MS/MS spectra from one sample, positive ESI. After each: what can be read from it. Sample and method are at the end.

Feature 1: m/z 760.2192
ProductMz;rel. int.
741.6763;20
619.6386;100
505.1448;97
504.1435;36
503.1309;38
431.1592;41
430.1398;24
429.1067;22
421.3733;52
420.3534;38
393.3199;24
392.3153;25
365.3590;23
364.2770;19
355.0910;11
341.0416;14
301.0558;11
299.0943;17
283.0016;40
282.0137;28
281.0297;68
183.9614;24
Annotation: Reads as siloxane background ion. This scan alone may not settle the call. Estimated probability 0.93. Retention 63.5 min.

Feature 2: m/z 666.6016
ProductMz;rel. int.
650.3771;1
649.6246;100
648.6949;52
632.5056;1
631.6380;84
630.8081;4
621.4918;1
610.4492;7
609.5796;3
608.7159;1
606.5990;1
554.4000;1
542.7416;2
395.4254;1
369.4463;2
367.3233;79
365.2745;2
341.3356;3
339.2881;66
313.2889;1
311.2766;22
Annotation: Ion formula C41H80NO5+; adduct and structure open. Much of the strong signal is not assigned to this ion. Retention 63.8 min.

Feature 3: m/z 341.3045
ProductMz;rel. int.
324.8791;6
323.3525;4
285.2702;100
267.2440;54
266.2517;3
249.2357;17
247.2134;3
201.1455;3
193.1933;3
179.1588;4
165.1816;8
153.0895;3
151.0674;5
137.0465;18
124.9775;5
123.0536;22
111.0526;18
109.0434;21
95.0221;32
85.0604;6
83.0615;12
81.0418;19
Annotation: Best ion formula, uncertain: C21H41O3+. This scan alone may not settle the call. Retention 63.7 min.

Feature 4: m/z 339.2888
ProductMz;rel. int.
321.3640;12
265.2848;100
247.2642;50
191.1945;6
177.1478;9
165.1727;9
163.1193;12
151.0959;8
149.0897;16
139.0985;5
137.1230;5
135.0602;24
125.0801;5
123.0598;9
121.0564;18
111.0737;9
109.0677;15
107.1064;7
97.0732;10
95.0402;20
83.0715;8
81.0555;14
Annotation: Ion formula C21H39O3+; adduct and structure open. This scan alone may not settle the call. Retention 63.6 min.

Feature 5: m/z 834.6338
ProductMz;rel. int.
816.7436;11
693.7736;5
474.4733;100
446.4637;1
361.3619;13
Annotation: Ion formula C49H89NO7P+; adduct and structure open. This scan alone may not settle the call. Retention 63.5 min.

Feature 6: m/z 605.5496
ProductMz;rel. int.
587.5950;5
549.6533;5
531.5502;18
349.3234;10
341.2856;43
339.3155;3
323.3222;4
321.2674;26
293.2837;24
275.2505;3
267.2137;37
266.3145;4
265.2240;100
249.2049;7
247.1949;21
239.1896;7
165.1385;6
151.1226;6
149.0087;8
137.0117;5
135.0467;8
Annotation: Ion formula C39H73O4+; adduct and structure open. This scan alone may not settle the call. Retention 63.5 min.

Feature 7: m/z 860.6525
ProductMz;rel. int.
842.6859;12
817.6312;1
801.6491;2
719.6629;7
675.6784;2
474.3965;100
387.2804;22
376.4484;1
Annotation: Ion formula C51H91NO7P+; adduct and structure open. This scan alone may not settle the call. Estimated probability 0.91. Retention 63.8 min.

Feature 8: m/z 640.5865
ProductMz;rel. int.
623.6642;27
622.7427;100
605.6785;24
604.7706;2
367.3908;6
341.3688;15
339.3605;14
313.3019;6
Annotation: Best ion formula, uncertain: C39H78NO5+. Much of the strong signal is not assigned to this ion. Retention 63.5 min.

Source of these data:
Source: Homo sapiens
Instrument: LTQ Orbitrap Velos
Study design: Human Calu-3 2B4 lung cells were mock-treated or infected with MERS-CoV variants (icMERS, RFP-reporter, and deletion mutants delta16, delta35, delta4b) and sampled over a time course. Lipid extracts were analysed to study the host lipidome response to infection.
This injection: treatment: MERS-CoV expressing RFP infection; method: lipidomics, positive mode; time: 3 hours; material: Calu-3 2B4 cells
Title: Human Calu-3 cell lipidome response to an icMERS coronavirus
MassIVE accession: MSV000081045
